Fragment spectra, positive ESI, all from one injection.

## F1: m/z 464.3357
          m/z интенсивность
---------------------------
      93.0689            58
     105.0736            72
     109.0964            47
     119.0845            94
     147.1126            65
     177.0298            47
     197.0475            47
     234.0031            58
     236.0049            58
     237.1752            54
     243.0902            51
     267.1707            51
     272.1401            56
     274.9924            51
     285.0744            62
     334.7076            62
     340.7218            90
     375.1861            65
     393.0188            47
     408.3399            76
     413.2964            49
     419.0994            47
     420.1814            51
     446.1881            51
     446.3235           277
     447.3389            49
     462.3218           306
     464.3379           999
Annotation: Neutral losses: H2O to 446.3235. Low-mass fragments fit 119.0845 C9H11+, 93.0689 C7H9+. tR 7.0 min.

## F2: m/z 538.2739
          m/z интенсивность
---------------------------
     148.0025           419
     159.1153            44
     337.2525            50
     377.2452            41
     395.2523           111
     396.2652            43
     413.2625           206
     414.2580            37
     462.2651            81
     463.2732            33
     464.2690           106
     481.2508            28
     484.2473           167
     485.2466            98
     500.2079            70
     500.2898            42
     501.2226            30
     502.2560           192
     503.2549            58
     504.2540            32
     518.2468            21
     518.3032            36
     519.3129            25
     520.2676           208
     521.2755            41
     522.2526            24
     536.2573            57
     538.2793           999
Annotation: Neutral losses: C2H2O3 to 464.2690. Low-mass fragments fit 159.1153 C12H15+. tR 5.9 min.

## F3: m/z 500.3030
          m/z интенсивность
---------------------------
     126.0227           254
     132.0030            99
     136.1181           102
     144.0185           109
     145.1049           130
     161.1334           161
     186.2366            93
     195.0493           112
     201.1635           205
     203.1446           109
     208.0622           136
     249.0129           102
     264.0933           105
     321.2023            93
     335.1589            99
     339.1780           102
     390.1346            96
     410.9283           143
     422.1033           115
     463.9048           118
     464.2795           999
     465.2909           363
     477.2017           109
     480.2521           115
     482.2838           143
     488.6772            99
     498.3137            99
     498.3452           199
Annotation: Tentatively Taurodeoxycholic acid, CC(CCC(=O)NCCS(=O)(=O)O)C1CCC2C3CCC4CC(O)CCC4(C)C3CC(O)C12C or a related isomer (C26H45NO6S, [M+H]+). Likely class: Steroids and steroid derivatives. tR 5.7 min.
Peak assignments: m/z 201.1635 C15H21+ | m/z 203.1446 C11H23OS+ | m/z 208.0622 C7H14NO4S+ | m/z 321.2023 C19H29O4+ | m/z 339.1780 C18H27O6+ | m/z 464.2795 C26H42NO4S+ loss of 2 H2O | m/z 465.2909 C26H43NO4S+•

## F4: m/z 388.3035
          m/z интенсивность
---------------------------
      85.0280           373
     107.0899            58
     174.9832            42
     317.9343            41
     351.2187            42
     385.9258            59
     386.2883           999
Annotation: Composition C21H42NO5+; not identified further. A better scan would help confirm this. tR 6.7 min.

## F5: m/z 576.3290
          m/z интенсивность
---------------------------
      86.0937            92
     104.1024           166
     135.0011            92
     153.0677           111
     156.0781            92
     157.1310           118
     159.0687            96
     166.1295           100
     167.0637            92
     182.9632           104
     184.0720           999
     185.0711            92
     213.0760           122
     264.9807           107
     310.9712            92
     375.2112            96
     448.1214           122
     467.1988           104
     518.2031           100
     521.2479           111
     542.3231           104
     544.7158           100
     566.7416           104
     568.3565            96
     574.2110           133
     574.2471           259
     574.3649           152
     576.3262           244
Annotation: Ion formula probably C28H51NO9P+. tR 6.8 min.

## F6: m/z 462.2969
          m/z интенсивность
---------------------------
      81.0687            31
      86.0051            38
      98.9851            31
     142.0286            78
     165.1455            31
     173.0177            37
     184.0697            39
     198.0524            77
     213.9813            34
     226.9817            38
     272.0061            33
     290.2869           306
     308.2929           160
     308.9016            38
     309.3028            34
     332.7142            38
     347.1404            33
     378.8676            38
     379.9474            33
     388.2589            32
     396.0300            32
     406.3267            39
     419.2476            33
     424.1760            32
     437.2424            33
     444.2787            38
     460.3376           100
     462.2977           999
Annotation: Ion formula probably C23H45NO6P+. A better scan would help confirm this. tR 8.4 min.

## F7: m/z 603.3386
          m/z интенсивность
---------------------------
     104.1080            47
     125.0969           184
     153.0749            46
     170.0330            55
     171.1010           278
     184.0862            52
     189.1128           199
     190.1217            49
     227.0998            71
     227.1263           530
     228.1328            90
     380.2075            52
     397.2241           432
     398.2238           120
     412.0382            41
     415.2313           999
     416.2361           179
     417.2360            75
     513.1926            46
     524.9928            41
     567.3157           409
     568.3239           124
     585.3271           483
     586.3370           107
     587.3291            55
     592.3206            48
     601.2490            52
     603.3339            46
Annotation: Ion formula probably C30H51O12+. tR 7.6 min.
Peak assignments: m/z 153.0749 C5H13O5+ | m/z 171.1010 C9H15O3+ | m/z 227.1263 C12H19O4+ | m/z 415.2313 C21H35O8+ | m/z 567.3157 C30H47O10+ loss of 2 H2O | m/z 568.3239 C30H48O10+• | m/z 585.3271 C30H49O11+ loss of H2O | m/z 603.3339 C30H51O12+ (precursor)

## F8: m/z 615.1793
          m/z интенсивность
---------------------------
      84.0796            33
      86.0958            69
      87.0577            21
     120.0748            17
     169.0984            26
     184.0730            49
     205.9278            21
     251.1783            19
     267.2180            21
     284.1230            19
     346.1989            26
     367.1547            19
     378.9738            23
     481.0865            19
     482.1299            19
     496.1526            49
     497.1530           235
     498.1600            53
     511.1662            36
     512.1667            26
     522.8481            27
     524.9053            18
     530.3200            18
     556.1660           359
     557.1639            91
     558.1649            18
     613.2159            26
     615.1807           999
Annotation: Low-mass fragments fit 86.0958 C5H12N+, 84.0796 C5H10N+. tR 6.8 min.

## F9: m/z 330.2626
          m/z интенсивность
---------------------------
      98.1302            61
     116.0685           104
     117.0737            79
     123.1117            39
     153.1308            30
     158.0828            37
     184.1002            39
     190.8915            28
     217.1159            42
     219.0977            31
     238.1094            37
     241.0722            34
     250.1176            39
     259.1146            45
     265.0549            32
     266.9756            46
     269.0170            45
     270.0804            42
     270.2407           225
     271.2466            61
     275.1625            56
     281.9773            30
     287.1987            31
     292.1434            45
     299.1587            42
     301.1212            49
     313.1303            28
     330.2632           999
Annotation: Composition C18H36NO4+; not identified further. tR 6.9 min.

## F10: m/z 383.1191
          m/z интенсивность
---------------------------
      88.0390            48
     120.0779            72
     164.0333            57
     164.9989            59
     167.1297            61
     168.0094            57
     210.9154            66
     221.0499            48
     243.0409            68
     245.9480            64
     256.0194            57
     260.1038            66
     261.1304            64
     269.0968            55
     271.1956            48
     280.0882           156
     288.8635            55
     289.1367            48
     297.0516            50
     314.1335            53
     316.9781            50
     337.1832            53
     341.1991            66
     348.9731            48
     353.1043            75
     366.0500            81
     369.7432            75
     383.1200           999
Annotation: Composition C18H20N2NaO6+; not identified further. This ion alone may not settle the call. tR 4.8 min.

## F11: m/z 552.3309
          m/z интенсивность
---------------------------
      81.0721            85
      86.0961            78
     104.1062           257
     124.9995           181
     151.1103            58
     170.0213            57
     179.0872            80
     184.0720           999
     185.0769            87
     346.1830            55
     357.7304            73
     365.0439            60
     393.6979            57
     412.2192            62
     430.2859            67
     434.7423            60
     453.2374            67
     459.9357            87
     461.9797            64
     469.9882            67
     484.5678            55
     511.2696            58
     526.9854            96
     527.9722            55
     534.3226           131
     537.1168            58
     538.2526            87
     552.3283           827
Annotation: Ion formula probably C26H51NO9P+. tR 6.3 min.
Peak assignments: m/z 86.0961 C5H12N+ | m/z 104.1062 C5H14NO+ | m/z 124.9995 C2H6O4P+ | m/z 151.1103 C10H15O+ | m/z 184.0720 C5H15NO4P+ | m/z 453.2374 C24H38O6P+ loss of C2H13NO3 | m/z 552.3283 C26H51NO9P+ (precursor)

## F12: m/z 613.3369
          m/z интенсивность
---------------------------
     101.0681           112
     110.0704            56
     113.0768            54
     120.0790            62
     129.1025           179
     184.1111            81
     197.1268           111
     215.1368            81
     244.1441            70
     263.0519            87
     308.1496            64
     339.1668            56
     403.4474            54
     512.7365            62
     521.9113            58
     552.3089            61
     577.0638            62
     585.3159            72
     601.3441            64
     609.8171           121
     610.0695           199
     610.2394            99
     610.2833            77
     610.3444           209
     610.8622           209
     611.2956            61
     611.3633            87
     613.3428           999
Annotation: Low-mass fragments fit 129.1025 C6H13N2O+. tR 4.5 min.

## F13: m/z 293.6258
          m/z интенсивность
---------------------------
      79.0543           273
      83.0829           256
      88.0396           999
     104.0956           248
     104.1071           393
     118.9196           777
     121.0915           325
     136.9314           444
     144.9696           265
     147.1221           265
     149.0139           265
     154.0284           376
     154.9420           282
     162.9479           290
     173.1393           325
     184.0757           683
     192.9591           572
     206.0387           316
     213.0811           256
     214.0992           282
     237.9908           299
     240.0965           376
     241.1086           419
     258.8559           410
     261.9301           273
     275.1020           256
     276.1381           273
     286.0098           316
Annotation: Low-mass fragments fit 88.0396 C3H6NO2+, 79.0543 C6H7+. tR 8.5 min.

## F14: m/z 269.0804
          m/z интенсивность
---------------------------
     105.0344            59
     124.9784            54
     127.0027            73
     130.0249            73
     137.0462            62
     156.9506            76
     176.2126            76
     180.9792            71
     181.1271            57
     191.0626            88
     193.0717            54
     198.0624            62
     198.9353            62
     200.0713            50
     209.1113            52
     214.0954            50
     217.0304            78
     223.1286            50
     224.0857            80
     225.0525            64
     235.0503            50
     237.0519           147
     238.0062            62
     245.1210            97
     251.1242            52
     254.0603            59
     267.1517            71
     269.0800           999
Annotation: Ion formula probably C16H13O4+. tR 6.2 min.

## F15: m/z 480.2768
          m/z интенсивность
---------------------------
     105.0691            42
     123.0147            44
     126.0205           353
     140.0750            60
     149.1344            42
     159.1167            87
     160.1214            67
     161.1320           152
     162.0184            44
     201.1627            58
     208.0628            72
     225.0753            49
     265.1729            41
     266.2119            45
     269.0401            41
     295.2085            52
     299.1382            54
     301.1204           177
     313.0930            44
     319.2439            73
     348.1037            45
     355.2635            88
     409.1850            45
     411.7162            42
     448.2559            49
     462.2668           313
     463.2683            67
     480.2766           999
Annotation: Ion formula probably C26H42NO5S+. May be an in-source fragment. tR 5.4 min.
Peak assignments: m/z 105.0691 C8H9+ | m/z 126.0205 C2H8NO3S+ | m/z 159.1167 C12H15+ | m/z 161.1320 C12H17+ | m/z 201.1627 C15H21+ | m/z 208.0628 C7H14NO4S+ | m/z 225.0753 C11H13O5+ | m/z 295.2085 C18H31OS+ | m/z 355.2635 C21H39O2S+ | m/z 462.2668 C26H40NO4S+ loss of H2O | m/z 480.2766 C26H42NO5S+ (precursor)

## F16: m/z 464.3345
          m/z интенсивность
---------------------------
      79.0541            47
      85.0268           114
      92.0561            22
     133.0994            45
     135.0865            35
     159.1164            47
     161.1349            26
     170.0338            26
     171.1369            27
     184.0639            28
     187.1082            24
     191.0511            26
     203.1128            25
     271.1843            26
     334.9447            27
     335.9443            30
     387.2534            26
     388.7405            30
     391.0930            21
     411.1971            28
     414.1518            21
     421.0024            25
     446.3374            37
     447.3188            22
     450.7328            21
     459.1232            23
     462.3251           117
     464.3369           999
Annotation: Low-mass fragments fit 159.1164 C12H15+, 79.0541 C6H7+. tR 7.5 min.

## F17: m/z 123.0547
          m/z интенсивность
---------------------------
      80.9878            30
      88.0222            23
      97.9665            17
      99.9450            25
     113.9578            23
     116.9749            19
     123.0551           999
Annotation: Ion formula probably C6H7N2O+. A better scan would help confirm this. tR 8.4 min.

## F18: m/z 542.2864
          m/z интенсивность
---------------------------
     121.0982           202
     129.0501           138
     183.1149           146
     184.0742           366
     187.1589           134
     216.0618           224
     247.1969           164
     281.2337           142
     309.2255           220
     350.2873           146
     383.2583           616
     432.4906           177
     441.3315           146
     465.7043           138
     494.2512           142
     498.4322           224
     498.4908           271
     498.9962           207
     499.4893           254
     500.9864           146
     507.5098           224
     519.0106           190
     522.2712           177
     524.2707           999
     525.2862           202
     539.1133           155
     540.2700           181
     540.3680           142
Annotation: Neutral losses: H2O to 524.2707. tR 7.1 min.

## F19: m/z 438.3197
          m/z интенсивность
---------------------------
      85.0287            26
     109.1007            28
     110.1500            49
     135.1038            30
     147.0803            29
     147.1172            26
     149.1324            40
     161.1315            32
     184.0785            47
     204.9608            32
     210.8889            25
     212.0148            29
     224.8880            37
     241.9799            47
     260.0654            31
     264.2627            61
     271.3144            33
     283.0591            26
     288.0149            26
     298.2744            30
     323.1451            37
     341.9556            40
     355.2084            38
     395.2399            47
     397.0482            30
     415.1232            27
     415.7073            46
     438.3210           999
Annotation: Ion formula probably C25H44NO5+. A better scan would help confirm this. tR 7.6 min.

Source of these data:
Sample origin: Mus musculus
Instrument: maXis
Health: autism spectrum disorder model
Project: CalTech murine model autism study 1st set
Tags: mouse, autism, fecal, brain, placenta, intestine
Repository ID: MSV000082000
